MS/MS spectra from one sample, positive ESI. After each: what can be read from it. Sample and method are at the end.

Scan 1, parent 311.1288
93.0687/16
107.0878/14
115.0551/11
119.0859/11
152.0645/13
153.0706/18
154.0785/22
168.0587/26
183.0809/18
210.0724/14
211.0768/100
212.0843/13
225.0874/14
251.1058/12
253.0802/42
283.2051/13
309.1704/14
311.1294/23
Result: C19H19O4+; most likely C19H18O4 as [M+H]+. No structure assigned. RT = 3.0 min

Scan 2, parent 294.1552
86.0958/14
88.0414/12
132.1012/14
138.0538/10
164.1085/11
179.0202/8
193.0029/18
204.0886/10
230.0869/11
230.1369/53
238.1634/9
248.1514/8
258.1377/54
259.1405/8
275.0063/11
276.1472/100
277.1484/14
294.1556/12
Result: Ion formula C12H24NO7+; adduct and structure open. RT = 0.5 min

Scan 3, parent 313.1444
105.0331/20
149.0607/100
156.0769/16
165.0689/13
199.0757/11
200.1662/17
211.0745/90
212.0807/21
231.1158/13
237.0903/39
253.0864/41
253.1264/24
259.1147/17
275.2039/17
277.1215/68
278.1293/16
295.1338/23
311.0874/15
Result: Tentative composition C19H21O4+. This ion alone may not settle the call. RT = 3.3 min

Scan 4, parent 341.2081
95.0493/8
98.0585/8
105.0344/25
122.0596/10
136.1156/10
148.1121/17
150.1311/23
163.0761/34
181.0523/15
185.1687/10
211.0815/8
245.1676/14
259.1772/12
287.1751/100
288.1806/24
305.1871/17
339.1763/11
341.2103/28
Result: Losses from the precursor: 2 H2O to 305.1871, 3 H2O to 287.1751. By mass alone: 148.1121 C10H14N+, 95.0493 C6H7O+. Formula candidates: C17H29N2O5+ (48% of fragment height). RT = 2.8 min

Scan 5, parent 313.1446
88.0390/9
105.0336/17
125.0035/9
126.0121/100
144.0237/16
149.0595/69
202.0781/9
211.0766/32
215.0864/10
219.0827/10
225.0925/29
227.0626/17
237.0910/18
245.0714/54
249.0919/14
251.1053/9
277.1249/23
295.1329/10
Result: Tentative composition C19H21O4+. RT = 2.9 min

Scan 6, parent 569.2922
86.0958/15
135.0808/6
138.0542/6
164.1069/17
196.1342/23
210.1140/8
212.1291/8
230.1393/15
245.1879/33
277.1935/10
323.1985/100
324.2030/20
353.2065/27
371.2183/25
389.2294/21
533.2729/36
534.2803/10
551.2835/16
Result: Losses from the precursor: C6H12O6 to 389.2294. By mass alone: 135.0808 C9H11O+. RT = 2.7 min

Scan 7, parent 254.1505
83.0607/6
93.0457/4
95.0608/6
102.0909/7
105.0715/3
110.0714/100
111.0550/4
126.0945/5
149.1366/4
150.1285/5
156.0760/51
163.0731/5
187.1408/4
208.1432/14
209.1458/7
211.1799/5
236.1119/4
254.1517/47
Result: [M+H]+ of C12H19N3O3; a weak lead is 2-(hexanoylamino)-3-(1H-imidazol-5-yl)propanoic acid, CCCCCC(=O)NC(Cc1cnc[nH]1)C(=O)O or something close to it. A better scan would help confirm this. RT = 2.6 min.
Peaks:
- 254.1517: C12H20N3O3+ (precursor)
- 150.1285: C10H16N+
- 110.0714: C5H8N3+
- 102.0909: C5H12NO+
- 95.0608: C5H7N2+
- 83.0607: C4H7N2+

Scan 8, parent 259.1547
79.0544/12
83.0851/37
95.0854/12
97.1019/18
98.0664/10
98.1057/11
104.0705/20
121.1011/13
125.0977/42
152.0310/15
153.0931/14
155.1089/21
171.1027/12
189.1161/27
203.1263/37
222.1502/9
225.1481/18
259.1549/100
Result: Tentative composition C13H23O5+. This ion alone may not settle the call. RT = 3.2 min

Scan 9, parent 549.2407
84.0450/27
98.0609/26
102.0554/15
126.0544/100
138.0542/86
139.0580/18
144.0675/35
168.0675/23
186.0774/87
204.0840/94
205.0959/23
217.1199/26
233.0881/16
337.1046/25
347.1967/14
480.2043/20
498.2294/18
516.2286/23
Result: By mass alone: 102.0554 C4H8NO2+, 84.0450 C4H6NO+. RT = 2.5 min

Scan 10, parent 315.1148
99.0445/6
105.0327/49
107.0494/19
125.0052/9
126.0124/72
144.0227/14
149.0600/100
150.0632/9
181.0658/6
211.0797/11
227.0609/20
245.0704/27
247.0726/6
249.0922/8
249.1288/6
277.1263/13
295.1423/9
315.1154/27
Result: Tentative composition C17H16FN2O3+. RT = 2.9 min.
Peaks:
- 315.1154: C17H16FN2O3+ (precursor)
- 211.0797: C14H10FN+•
- 149.0600: C9H9O2+
- 144.0227: C6H5FO3+•
- 126.0124: C6H3FO2+•
- 107.0494: C7H7O+
- 99.0445: C5H7O2+

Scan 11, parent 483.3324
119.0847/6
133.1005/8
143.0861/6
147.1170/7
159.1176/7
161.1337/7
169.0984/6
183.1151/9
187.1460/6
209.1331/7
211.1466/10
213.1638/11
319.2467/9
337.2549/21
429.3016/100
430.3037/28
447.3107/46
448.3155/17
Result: C27H47O7+; most likely C27H46O7 as [M+H]+. No structure assigned. A better scan would help confirm this. RT = 3.7 min.
Ranked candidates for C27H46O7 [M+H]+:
- CC(CCC(=O)OCC(O)CO)C1CCC2C3C(O)CC4CC(O)CCC4(C)C3CC(O)C12C (in silico) 7%
- CC(CCC(=O)OC(CO)CO)C1CCC2C3C(O)CC4CC(O)CCC4(C)C3CC(O)C12C (in silico) 4%
- something else 89%
Peaks:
- 447.3107: C27H43O5+ (2 H2O lost)
- 429.3016: C27H41O4+ (3 H2O lost)
- 213.1638: C16H21+
- 209.1331: C16H17+
- 161.1337: C12H17+
- 159.1176: C12H15+
- 147.1170: C11H15+
- 143.0861: C11H11+
- 133.1005: C10H13+

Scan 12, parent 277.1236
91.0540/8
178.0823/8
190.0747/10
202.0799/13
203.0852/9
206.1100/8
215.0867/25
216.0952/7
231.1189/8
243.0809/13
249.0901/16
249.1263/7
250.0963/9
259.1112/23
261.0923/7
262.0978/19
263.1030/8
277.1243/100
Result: Tentative composition C19H17O2+. RT = 3.3 min

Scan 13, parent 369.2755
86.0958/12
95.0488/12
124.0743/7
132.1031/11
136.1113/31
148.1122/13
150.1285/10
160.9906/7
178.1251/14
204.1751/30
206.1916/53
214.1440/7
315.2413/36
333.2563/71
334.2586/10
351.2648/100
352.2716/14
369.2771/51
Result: Tentative composition C20H37N2O4+. RT = 3.5 min.
Peaks:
- 369.2771: C20H37N2O4+ (precursor)
- 352.2716: C20H36N2O3+•
- 351.2648: C20H35N2O3+ (H2O lost)
- 214.1440: C11H20NO3+
- 206.1916: C14H24N+
- 204.1751: C14H22N+
- 150.1285: C10H16N+
- 148.1122: C10H14N+
- 132.1031: C6H14NO2+
- 95.0488: C6H7O+
- 86.0958: C5H12N+

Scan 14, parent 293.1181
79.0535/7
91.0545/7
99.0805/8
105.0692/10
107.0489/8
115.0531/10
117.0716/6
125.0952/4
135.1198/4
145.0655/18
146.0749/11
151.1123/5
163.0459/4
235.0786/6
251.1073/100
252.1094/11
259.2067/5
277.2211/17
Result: C19H17O3+; most likely C19H16O3 as [M+H]+. No structure assigned. RT = 3.5 min.
Peaks:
- 251.1073: C17H15O2+ (C2H2O lost)
- 145.0655: C10H9O+
- 107.0489: C7H7O+
- 105.0692: C8H9+
- 91.0545: C7H7+
- 79.0535: C6H7+

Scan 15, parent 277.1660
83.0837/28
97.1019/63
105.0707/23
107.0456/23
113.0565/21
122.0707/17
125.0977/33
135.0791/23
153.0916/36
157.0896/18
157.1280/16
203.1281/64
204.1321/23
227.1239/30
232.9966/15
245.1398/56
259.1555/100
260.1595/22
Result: C13H25O6+; most likely C13H24O6 as [M+H]+. No structure assigned. RT = 3.2 min

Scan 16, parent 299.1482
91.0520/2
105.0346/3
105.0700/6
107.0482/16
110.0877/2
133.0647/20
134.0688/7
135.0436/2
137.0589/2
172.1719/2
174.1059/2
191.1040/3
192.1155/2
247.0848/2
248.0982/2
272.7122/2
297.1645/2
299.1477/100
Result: C13H24NaO6+; most likely C13H24O6 as [M+Na]+. No structure assigned. This ion alone may not settle the call. RT = 3.2 min.
Peaks:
- 299.1477: C13H24NaO6+ (precursor)
- 192.1155: C12H16O2+•
- 191.1040: C10H16NaO2+
- 135.0436: C8H7O2+
- 133.0647: C9H9O+
- 105.0700: C8H9+
- 105.0346: C7H5O+

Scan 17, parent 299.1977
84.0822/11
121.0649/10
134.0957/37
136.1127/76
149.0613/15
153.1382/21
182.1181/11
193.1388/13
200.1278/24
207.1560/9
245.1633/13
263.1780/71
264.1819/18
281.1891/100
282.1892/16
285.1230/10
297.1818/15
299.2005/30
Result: Losses from the precursor: C6H10O4 to 153.1382. By mass alone: 136.1127 C9H14N+, 121.0649 C8H9O+. RT = 2.8 min

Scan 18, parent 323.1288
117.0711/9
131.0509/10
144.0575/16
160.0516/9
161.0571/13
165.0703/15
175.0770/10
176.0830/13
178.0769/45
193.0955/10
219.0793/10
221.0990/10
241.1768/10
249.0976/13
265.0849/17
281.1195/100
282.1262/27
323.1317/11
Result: C20H19O4+; most likely C20H18O4 as [M+H]+. No structure assigned. RT = 3.6 min

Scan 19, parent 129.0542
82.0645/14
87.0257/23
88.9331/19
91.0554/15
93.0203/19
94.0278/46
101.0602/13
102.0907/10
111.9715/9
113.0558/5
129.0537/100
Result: Losses from the precursor: CO to 101.0602. By mass alone: 101.0602 C5H9O2+. RT = 2.4 min

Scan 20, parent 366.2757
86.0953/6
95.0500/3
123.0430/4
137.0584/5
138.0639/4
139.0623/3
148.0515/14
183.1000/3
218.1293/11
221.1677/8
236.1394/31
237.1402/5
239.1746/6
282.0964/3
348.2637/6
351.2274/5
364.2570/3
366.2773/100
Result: Losses from the precursor: H2O to 348.2637. By mass alone: 95.0500 C6H7O+. RT = 2.9 min

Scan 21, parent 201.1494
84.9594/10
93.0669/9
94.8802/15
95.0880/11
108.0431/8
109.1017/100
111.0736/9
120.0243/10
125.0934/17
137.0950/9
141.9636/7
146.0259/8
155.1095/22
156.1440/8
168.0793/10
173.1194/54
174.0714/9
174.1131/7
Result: Ion formula C11H21O3+; adduct and structure open. A better scan would help confirm this. Some main peaks are unassigned, so the spectrum may be mixed. RT = 4.1 min

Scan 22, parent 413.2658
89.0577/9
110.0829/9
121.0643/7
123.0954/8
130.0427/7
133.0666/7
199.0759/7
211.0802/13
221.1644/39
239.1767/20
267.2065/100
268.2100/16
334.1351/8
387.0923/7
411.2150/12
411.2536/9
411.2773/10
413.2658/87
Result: Losses from the precursor: C6H10O4 to 267.2065. RT = 3.1 min

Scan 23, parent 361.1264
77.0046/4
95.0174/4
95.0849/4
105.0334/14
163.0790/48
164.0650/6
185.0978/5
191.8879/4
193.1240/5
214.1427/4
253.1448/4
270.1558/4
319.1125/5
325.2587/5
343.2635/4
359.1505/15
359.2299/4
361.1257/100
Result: Tentative composition C17H22NaO7+. A better scan would help confirm this. RT = 4.2 min

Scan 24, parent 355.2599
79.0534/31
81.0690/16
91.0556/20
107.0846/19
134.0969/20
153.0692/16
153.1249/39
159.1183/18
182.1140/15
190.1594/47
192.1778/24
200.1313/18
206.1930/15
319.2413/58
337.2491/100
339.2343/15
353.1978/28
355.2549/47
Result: Tentative composition C19H35N2O4+. RT = 3.4 min

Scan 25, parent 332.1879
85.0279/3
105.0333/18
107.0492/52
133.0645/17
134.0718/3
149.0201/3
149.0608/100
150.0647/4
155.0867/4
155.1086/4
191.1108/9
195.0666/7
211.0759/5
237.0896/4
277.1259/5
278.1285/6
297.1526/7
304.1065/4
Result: Tentative composition C19H26NO4+. This ion alone may not settle the call. RT = 3.2 min.
Peaks:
- 195.0666: C10H11O4+
- 149.0608: C9H9O2+
- 133.0645: C9H9O+
- 107.0492: C7H7O+
- 105.0333: C7H5O+

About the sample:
Source: Homo sapiens
Instrument: maXis
Preparation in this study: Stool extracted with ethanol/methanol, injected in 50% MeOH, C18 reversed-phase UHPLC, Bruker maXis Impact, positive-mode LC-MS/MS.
Sample metadata: material: stool; extract: ethanol extraction; recent antibiotic use: <1 week; clinical group: rotavirus vaccine non-responder
Study: CMI - UVA Fecal Metabolomics 10.11.2018
MassIVE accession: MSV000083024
